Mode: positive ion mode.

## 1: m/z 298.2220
195.1228 ... 1.00 "C8H19O5+ (loss of C5H13NO)", 87.0442 ... 0.68 "C4H7O2+", 89.0598 ... 0.63 "C4H9O2+", 133.0860 ... 0.44, 253.1649 ... 0.25 "C11H25O6+ (loss of C2H7N)", 103.0753 ... 0.19 "C5H11O2+ (loss of C8H21NO4)", 59.0496 ... 0.13 "C3H7O+", 86.0965 ... 0.10, 84.0809 ... 0.09, 131.0702 ... 0.09 "C6H11O3+ (loss of C7H21NO3)", 219.1225 ... 0.08, 147.1017 ... 0.08 "C7H15O3+ (loss of C6H17NO3)", 70.0654 ... 0.07, 177.1127 ... 0.06, 280.2014 ... 0.06, 107.0704 ... 0.05 "C4H11O3+ (loss of C9H21NO3)", 72.0810 ... 0.05, 110.0715 ... 0.05, 281.1608 ... 0.05, 101.0596 ... 0.05 "C5H9O2+ (loss of C8H23NO4)", 151.0965 ... 0.05 "C6H15O4+ (loss of C7H17NO2)"
Interpretation: Best ion formula, uncertain: C13H32NO6+. Confidence 0.61. Observed at 2.0 min.

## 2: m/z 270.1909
103.0754 ... 1.00 "C5H11O2+ (*CCOCCOC)", 59.0496 ... 0.83 "C3H7O+", 89.0597 ... 0.73 "C4H9O2+ (loss of C7H19NO4)", 253.1646 ... 0.49 "C11H25O6+ (loss of NH3)", 133.0859 ... 0.42, 147.1016 ... 0.27 "C7H15O3+ (*CCOCCOCCOC)", 136.0756 ... 0.07, 177.1122 ... 0.07 "C8H17O4+ (loss of C3H11NO2)", 154.0860 ... 0.06 "C8H12NO2+ (loss of C3H16O4)", 70.0655 ... 0.05, 144.1019 ... 0.04
Interpretation: Likely 2,5,8,11,14-Pentaoxahexadecan-16-ol, COCCOCCOCCOCCOCCO (C11H24O6, [M+NH4]+). Class: Organooxygen compounds. Confidence 0.90. Observed at 2.0 min.
Ranked candidates for C11H24O6 [M+NH4]+: 2,5,8,11,14-Pentaoxahexadecan-16-ol, COCCOCCOCCOCCOCCO, p=90%; none of these, p=10%

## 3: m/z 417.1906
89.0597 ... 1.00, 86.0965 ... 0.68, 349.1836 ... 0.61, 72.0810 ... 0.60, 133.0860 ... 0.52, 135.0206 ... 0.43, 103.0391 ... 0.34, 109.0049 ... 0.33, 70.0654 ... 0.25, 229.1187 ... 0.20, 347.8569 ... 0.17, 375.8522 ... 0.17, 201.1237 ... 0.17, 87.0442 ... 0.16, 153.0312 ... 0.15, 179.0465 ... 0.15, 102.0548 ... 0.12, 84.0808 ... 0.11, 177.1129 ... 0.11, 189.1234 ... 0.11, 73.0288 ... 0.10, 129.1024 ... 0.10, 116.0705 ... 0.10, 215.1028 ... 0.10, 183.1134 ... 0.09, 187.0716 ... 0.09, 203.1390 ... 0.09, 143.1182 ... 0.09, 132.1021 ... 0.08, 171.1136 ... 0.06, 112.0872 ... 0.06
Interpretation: Fragments with one fitting formula: 143.1182 C7H15N2O+, 132.1021 C6H14NO2+, 129.1024 C6H13N2O+, 116.0705 C5H10NO2+, 103.0391 C4H7O3+, 102.0548 C4H8NO2+, 89.0597 C4H9O2+, 87.0442 C4H7O2+, 86.0965 C5H12N+, 84.0808 C5H10N+, 73.0288 C3H5O2+, 72.0810 C4H10N+, 70.0654 C4H8N+. Possible markers: 89.0597 (polyethylene glycol unit), 86.0965 (leucine or isoleucine immonium), 70.0654 (proline immonium). Observed at 2.0 min.

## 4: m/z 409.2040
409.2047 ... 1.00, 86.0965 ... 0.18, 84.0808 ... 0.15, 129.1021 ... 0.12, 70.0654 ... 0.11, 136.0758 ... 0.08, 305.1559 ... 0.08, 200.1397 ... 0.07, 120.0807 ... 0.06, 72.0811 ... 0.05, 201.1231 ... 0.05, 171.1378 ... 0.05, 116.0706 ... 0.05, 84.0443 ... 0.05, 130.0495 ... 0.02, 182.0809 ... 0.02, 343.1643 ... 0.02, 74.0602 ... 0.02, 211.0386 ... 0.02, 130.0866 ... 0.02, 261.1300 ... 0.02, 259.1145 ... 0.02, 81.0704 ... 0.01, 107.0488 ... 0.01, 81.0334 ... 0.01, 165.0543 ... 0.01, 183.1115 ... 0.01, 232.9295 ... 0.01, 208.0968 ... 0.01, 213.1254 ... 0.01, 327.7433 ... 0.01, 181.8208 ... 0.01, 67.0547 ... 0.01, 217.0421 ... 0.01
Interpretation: Fragments with one fitting formula: 136.0758 C8H10NO+, 130.0866 C6H12NO2+, 130.0495 C5H8NO3+, 120.0807 C8H10N+, 116.0706 C5H10NO2+, 86.0965 C5H12N+, 84.0808 C5H10N+, 84.0443 C4H6NO+, 81.0704 C6H9+, 74.0602 C3H8NO+, 72.0811 C4H10N+, 70.0654 C4H8N+, 67.0547 C5H7+. Possible markers: 136.0758 (tyrosine immonium), 120.0807 (phenylalanine immonium), 86.0965 (leucine or isoleucine immonium). Observed at 2.0 min.

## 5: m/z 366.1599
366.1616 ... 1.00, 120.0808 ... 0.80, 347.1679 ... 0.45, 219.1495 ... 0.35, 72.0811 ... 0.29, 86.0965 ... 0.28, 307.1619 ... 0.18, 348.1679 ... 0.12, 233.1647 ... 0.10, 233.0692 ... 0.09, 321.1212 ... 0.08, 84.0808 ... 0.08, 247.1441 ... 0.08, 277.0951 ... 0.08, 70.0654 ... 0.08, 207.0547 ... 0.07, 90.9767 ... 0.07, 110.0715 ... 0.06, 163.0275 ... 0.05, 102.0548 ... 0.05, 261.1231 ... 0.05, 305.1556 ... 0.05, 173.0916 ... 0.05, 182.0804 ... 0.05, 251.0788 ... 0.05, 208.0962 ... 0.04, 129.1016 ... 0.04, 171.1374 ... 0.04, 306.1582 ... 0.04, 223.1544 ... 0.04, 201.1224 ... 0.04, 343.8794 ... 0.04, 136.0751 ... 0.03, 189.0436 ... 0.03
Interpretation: Fragments with one fitting formula: 173.0916 C7H13N2O3+, 120.0808 C8H10N+, 102.0548 C4H8NO2+, 86.0965 C5H12N+, 84.0808 C5H10N+, 72.0811 C4H10N+, 70.0654 C4H8N+. Possible markers: 120.0808 (phenylalanine immonium), 86.0965 (leucine or isoleucine immonium). Observed at 2.0 min.

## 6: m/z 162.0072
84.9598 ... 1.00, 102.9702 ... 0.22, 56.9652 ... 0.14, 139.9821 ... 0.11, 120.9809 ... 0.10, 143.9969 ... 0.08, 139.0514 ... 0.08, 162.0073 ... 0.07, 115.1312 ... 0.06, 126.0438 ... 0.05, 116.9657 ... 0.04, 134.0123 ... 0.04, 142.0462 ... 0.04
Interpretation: Reads as metal adduct ion. Confidence 0.64. Observed at 2.0 min.

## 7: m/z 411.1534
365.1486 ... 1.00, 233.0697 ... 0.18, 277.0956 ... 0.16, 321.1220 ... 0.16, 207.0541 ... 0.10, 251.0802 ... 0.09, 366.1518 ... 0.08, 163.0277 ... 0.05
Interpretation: Formula candidates: C22H23N2O6+, score 0.70. If right, neutral C22H22N2O6, [M+H]+. Under C22H23N2O6+: main product ions: 365.1486 C21H21N2O4+, 321.1220 C19H17N2O3+, 277.0956 C17H13N2O2+, 251.0802 C15H11N2O2+, 233.0697 C15H9N2O+, 207.0541 C13H7N2O+. Precursor loses CH2O2 to 365.1486. Observed at 2.0 min.

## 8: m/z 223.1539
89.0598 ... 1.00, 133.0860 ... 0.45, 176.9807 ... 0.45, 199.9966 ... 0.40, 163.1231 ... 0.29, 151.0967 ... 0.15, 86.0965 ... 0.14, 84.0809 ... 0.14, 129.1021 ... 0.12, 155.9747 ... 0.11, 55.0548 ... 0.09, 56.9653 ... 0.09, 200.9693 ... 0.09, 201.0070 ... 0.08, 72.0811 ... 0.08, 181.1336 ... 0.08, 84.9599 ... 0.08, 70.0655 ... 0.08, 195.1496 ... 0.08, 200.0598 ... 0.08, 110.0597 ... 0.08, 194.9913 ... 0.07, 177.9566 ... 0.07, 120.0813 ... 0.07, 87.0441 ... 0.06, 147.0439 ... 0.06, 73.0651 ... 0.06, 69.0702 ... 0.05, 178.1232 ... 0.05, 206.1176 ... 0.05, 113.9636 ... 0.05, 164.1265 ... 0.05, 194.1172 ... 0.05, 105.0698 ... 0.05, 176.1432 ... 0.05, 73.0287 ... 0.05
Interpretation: Fragments with one fitting formula: 163.1231 C10H15N2+, 120.0813 C8H10N+, 89.0598 C4H9O2+, 86.0965 C5H12N+, 84.0809 C5H10N+, 73.0651 C4H9O+, 72.0811 C4H10N+, 70.0655 C4H8N+, 55.0548 C4H7+. Possible markers: 89.0598 (polyethylene glycol unit). Observed at 2.0 min.

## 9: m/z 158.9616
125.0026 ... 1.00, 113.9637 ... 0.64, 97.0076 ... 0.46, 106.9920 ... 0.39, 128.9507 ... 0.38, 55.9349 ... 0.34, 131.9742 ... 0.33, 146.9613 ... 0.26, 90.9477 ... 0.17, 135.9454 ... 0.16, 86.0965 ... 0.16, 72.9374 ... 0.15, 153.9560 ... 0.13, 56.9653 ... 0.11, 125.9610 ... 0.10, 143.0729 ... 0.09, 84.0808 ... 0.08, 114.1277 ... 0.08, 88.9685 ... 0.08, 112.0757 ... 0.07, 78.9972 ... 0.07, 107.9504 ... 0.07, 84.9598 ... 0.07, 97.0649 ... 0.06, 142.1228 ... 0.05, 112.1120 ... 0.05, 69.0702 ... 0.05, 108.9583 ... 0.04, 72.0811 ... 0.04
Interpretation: Reads as inorganic or metal-containing ion. Confidence 0.80. Observed at 2.0 min.

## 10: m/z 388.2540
89.0597 ... 1.00 "C4H9O2+ (*CCOCCO)", 133.0859 ... 0.67, 327.2011 ... 0.28 "C14H31O8+ (*OCCOCCOCCOCCOCCOCCOCCO)", 177.1122 ... 0.16 "C8H17O4+ (*CCOCCOCCOCCO)", 87.0441 ... 0.08 "C4H7O2+", 103.0389 ... 0.07 "C4H7O3+", 84.0809 ... 0.06, 129.1022 ... 0.06, 86.0964 ... 0.04, 62.0605 ... 0.04
Interpretation: Likely Octaethylene glycol, OCCOCCOCCOCCOCCOCCOCCOCCO (C16H34O9, [M+NH4]+). Confidence 0.87. Observed at 2.0 min.
Ranked candidates for C16H34O9 [M+NH4]+: Octaethylene glycol, OCCOCCOCCOCCOCCOCCOCCOCCO, p=87%; none of these, p=13%

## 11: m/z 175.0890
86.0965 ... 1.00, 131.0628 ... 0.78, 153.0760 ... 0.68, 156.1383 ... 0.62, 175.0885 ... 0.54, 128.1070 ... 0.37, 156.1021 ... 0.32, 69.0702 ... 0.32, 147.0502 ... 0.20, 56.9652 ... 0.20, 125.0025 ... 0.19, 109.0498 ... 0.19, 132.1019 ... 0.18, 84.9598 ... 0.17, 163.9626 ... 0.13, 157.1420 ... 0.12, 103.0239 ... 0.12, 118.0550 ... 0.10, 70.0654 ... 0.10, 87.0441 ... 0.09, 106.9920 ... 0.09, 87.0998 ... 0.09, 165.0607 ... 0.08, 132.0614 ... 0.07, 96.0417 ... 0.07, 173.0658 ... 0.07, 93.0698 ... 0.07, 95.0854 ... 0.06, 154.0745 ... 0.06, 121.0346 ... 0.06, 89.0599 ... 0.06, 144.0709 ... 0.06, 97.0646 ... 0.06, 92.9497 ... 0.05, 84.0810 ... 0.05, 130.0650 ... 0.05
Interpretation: Fragments with one fitting formula: 128.1070 C7H14NO+, 95.0854 C7H11+, 86.0965 C5H12N+, 84.0810 C5H10N+, 70.0654 C4H8N+, 69.0702 C5H9+. Possible markers: 86.0965 (leucine or isoleucine immonium). Observed at 2.0 min.

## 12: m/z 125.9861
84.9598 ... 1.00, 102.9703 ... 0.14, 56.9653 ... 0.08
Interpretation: Reads as calcium adduct ion (CaC3H4NO2+). Confidence 0.65. Observed at 2.1 min.

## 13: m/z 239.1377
221.1286 ... 1.00 "C12H17N2O2+ (loss of H2O)", 175.1230 ... 0.38 "C11H15N2+ (loss of CH2O2 + H2O)", 89.0597 ... 0.38, 235.0489 ... 0.25, 239.1392 ... 0.19 "precursor", 217.0386 ... 0.18, 133.0859 ... 0.14, 107.0604 ... 0.09 "C6H7N2+ (loss of C6H12O3)", 222.1319 ... 0.07, 56.9652 ... 0.05, 189.0434 ... 0.05
Interpretation: Likely formula C12H18N2O3 ([M+H]+, ion C12H19N2O3+). Confidence 0.88. Observed at 2.1 min.

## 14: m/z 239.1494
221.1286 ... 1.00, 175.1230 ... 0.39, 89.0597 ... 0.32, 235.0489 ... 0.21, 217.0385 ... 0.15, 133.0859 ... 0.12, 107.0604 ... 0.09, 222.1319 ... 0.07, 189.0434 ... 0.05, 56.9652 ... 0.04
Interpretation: Best ion formula, uncertain: C10H23O6+. Much of the strong signal is not assigned to this ion. Observed at 2.1 min.

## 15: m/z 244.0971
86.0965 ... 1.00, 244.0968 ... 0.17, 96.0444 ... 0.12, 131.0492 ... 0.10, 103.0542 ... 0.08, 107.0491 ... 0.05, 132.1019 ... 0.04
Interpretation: Best ion formula, uncertain: C14H14NO3+. Observed at 2.1 min.

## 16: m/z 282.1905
89.0597 ... 1.00 "C4H9O2+ (loss of C8H19NO4)", 133.0859 ... 0.36, 282.1909 ... 0.24 "precursor", 177.1122 ... 0.20 "C8H17O4+ (loss of C4H11NO2)", 87.0442 ... 0.04 "C4H7O2+ (loss of C8H21NO4)"
Interpretation: Likely 18-Crown-6, C1COCCOCCOCCOCCOCCO1 (C12H24O6, [M+NH4]+). Class: Organooxygen compounds. Confidence 0.79. Observed at 2.1 min.
Ranked candidates for C12H24O6 [M+NH4]+: 18-Crown-6, C1COCCOCCOCCOCCOCCO1, p=79%; none of these, p=21%

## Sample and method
Species: Homo sapiens
Mass spectrometer: Q Exactive
Study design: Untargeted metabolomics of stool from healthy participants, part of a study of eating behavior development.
Clinical group: healthy
Method: C18 RP-UHPLC, Q Exactive, positive mode
Extract: ethanol-water (9:1)
Material: stool
Dataset: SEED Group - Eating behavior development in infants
